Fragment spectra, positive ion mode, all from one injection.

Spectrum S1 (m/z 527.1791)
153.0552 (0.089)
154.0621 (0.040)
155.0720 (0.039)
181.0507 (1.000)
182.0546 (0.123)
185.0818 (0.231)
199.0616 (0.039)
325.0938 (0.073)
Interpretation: [M+H]+ of C24H30O13; a weak lead is COc1cc(C(=O)OCC2OC(Oc3cc(OC)c(OC)c(OC)c3)C(O)C(O)C2O)cc(OC)c1O or something close to it. (p = 0.53). Observed at 224 s.
Candidates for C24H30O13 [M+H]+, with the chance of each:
- COc1cc(C(=O)OCC2OC(Oc3cc(OC)c(OC)c(OC)c3)C(O)C(O)C2O)cc(OC)c1O, p=0.12
- COc1cc(OC)c(OC2OC(COC(=O)c3cc(OC)c(O)c(OC)c3)C(O)C(O)C2O)c(OC)c1 (in silico), p=0.04
- something else, p=0.84
Annotated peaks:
- 153.0552 C8H9O3+
- 181.0507 C9H9O4+
- 185.0818 C9H13O4+
- 325.0938 C15H17O8+

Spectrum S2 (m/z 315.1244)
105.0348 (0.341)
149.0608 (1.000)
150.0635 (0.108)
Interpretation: [M+H]+ of C18H18O5; probably Diethylene glycol dibenzoate, O=C(OCCOCCOC(=O)c1ccccc1)c1ccccc1 or a near isomer. (p = 0.89). Observed at 228 s.
Candidates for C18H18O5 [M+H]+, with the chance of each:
- Diethylene glycol dibenzoate, O=C(OCCOCCOC(=O)c1ccccc1)c1ccccc1, p=0.48
- something else, p=0.52
Annotated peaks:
- 105.0348 C7H5O+
- 149.0608 C9H9O2+

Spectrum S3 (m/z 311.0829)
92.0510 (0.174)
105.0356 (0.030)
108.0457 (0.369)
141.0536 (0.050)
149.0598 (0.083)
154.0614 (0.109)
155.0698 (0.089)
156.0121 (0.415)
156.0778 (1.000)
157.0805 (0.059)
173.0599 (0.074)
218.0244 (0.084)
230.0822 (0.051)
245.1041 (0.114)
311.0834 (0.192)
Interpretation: [M+H]+ of C12H14N4O4S, probably Sulfadimethoxine, COc1cc(NS(=O)(=O)c2ccc(N)cc2)nc(OC)n1. (p = 0.79). Observed at 232 s.
Candidates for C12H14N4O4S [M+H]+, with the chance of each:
- Sulfadimethoxine, COc1cc(NS(=O)(=O)c2ccc(N)cc2)nc(OC)n1, p=0.79
- sulphamoprine, COc1cc(OC)nc(NS(=O)(=O)c2ccc(N)cc2)n1, p=0.09
- Sulfadoxine, COc1ncnc(NS(=O)(=O)c2ccc(N)cc2)c1OC, p=0.05
- something else, p=0.07
Annotated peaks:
- 92.0510 C6H6N+ (piece *c1ccc(N)cc1)
- 108.0457 C6H6NO+
- 149.0598 C9H9O2+
- 154.0614 C6H8N3O2+ (piece *Nc1cc(OC)nc(OC)n1)
- 155.0698 C8H11O3+
- 156.0121 C6H6NO2S+ (piece *S(=O)(=O)c1ccc(N)cc1)
- 156.0778 C6H10N3O2+ (piece *Nc1cc(OC)nc(OC)n1)
- 218.0244 C6H8N3O4S+ (piece *S(=O)(=O)Nc1cc(OC)nc(OC)n1)
- 245.1041 C12H13N4O2+ (loss of H2O2S)
- 311.0834 C12H15N4O4S+ precursor

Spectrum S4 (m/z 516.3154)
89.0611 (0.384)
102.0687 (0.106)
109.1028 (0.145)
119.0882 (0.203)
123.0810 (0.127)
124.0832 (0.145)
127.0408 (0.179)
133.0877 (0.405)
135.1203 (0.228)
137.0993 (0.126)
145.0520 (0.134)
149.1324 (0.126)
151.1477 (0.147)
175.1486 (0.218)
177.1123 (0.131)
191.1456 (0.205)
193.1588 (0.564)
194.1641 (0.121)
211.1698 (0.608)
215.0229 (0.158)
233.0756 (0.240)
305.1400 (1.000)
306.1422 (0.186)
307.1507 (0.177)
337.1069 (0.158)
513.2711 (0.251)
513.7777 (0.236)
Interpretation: Tentative composition C26H46NO9+. This scan alone may not settle the call. (p = 0.71). Observed at 237 s.
Annotated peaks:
- 89.0611 C4H9O2+
- 109.1028 C8H13+
- 123.0810 C8H11O+
- 127.0408 C6H7O3+
- 133.0877 C6H13O3+
- 149.1324 C11H17+
- 151.1477 C11H19+
- 175.1486 C13H19+
- 177.1123 C8H17O4+
- 191.1456 C13H19O+
- 193.1588 C13H21O+
- 211.1698 C13H23O2+

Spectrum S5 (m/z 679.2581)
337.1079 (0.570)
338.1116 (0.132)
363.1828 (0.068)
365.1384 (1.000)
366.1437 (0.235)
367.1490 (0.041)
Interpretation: Ranked ion formulas (unconfirmed): C33H43O15+ (100% of fragment height); C31H44NaO15+ (100% of fragment height). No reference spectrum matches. Observed at 245 s.

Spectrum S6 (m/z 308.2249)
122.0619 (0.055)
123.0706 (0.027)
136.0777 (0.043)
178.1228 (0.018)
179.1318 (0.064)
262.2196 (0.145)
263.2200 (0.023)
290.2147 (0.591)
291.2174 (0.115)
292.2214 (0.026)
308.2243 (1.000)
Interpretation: Likely formula C18H29NO3 ([M+H]+, ion C18H30NO3+). This scan alone may not settle the call. (p = 0.85). Observed at 253 s.
Annotated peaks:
- 122.0619 C7H8NO+
- 136.0777 C8H10NO+
- 262.2196 C17H28NO+ (loss of CH2O2)
- 290.2147 C18H28NO2+ (loss of H2O)
- 308.2243 C18H30NO3+ precursor

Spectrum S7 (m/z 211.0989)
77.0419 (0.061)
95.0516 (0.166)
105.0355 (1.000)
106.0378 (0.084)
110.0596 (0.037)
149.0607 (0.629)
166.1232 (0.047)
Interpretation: [M+H]+ of C11H14O4, probably 2-(2-Hydroxyethoxy)ethyl benzoate, O=C(OCCOCCO)c1ccccc1. (p = 0.74). Observed at 259 s.
Candidates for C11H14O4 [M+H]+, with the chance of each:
- 2-(2-Hydroxyethoxy)ethyl benzoate, O=C(OCCOCCO)c1ccccc1, p=0.74
- something else, p=0.26
Annotated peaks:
- 105.0355 C7H5O+ benzoyl
- 149.0607 C9H9O2+ (piece *CCOC(=O)c1ccccc1)

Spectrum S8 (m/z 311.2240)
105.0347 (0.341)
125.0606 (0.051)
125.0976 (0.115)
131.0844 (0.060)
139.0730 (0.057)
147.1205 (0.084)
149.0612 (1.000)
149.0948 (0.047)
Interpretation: Tentative composition C18H31O4+. (p = 0.72). Observed at 263 s.
Annotated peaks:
- 105.0347 C7H5O+
- 125.0606 C7H9O2+
- 125.0976 C8H13O+
- 131.0844 C10H11+
- 149.0612 C9H9O2+
- 149.0948 C10H13O+

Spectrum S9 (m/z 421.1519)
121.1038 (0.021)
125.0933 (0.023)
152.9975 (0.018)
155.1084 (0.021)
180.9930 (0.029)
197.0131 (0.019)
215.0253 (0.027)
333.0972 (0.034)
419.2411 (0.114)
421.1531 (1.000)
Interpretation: Tentative composition C19H26NaO9+. This scan alone may not settle the call. Observed at 269 s.

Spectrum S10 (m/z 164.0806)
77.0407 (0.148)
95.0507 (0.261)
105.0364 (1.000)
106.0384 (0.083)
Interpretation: Tentative composition C10H11O2+. What was isolated is the M+1 isotope of that ion. Observed at 271 s.

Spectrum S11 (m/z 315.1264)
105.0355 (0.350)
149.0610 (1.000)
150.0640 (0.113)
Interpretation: [M+H]+ of C18H18O5; probably Diethylene glycol dibenzoate, O=C(OCCOCCOC(=O)c1ccccc1)c1ccccc1 or a near isomer. (p = 0.89). Observed at 271 s.
Candidates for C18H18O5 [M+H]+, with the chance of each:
- Diethylene glycol dibenzoate, O=C(OCCOCCOC(=O)c1ccccc1)c1ccccc1, p=0.48
- something else, p=0.52
Annotated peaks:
- 105.0355 C7H5O+
- 149.0610 C9H9O2+

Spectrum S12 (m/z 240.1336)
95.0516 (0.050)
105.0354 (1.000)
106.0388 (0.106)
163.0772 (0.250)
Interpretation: Ranked ion formulas (unconfirmed): C11H18N3O3+ (91% of fragment height). If right, neutral C11H17N3O3, [M+H]+. Under C11H18N3O3+: main product ions: 163.0772 C10H11O2+, 105.0354 C7H5O+. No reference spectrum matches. Observed at 274 s.

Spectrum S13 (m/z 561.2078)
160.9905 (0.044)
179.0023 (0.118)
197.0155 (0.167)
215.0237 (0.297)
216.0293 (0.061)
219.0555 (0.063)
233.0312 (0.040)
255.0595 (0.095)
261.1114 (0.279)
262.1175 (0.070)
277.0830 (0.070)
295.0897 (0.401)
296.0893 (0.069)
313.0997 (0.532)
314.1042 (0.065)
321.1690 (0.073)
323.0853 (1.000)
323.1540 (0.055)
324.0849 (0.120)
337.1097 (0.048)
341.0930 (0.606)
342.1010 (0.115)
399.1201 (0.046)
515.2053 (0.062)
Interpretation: Ranked ion formulas (unconfirmed): C27H33N2O11+ (96% of fragment height). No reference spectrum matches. Observed at 278 s.

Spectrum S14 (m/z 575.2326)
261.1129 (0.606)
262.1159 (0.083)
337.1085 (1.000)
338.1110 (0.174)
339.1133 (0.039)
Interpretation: Tentative composition C31H36NaO9+. (p = 0.60). Observed at 279 s.

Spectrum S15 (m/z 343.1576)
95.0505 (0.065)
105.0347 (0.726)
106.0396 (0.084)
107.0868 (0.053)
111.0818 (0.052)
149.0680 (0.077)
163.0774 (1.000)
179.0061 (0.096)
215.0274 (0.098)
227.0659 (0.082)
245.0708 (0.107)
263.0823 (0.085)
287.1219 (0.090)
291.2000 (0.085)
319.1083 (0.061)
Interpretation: [M+H]+ of C20H22O5; a weak lead is Di(propylene glycol) dibenzoate, CC(COCC(C)OC(=O)c1ccccc1)OC(=O)c1ccccc1 or something close to it. This scan alone may not settle the call. (p = 0.54). Observed at 280 s.
Candidates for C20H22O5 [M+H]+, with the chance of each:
- Di(propylene glycol) dibenzoate, CC(COCC(C)OC(=O)c1ccccc1)OC(=O)c1ccccc1, p=0.38
- 2-(2-benzoyloxypropoxy)propyl benzoate, CC(COC(=O)c1ccccc1)OCC(C)OC(=O)c1ccccc1, p=0.21
- 3-(3-benzoyloxypropoxy)propyl benzoate, O=C(OCCCOCCCOC(=O)c1ccccc1)c1ccccc1, p=0.11
- 3-(2-benzoyloxypropoxy)propyl benzoate, CC(COCCCOC(=O)c1ccccc1)OC(=O)c1ccccc1, p=0.03
- something else, p=0.27
Annotated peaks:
- 95.0505 C6H7O+
- 105.0347 C7H5O+
- 107.0868 C8H11+
- 111.0818 C7H11O+
- 163.0774 C10H11O2+

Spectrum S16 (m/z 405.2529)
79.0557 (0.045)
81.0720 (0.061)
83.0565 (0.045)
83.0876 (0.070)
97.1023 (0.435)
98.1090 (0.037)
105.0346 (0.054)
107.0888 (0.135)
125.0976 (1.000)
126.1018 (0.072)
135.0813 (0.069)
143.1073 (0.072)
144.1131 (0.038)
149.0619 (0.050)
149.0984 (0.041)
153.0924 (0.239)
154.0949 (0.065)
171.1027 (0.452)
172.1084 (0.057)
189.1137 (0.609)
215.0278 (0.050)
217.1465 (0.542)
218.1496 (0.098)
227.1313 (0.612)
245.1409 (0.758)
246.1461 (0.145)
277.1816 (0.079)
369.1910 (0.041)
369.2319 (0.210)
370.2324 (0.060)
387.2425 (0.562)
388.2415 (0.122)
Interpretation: Tentative composition C20H37O8+. Observed at 281 s.
Annotated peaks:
- 79.0557 C6H7+
- 83.0876 C6H11+
- 97.1023 C7H13+
- 105.0346 C7H5O+
- 125.0976 C8H13O+
- 135.0813 C9H11O+
- 143.1073 C8H15O2+
- 149.0619 C9H9O2+
- 153.0924 C9H13O2+
- 171.1027 C9H15O3+
- 189.1137 C9H17O4+
- 245.1409 C12H21O5+
- 277.1816 C17H25O3+
- 369.2319 C20H33O6+ (loss of 2 H2O)
- 387.2425 C20H35O7+ (loss of H2O)

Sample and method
Species: Homo sapiens
Mass spectrometer: maXis
Preparation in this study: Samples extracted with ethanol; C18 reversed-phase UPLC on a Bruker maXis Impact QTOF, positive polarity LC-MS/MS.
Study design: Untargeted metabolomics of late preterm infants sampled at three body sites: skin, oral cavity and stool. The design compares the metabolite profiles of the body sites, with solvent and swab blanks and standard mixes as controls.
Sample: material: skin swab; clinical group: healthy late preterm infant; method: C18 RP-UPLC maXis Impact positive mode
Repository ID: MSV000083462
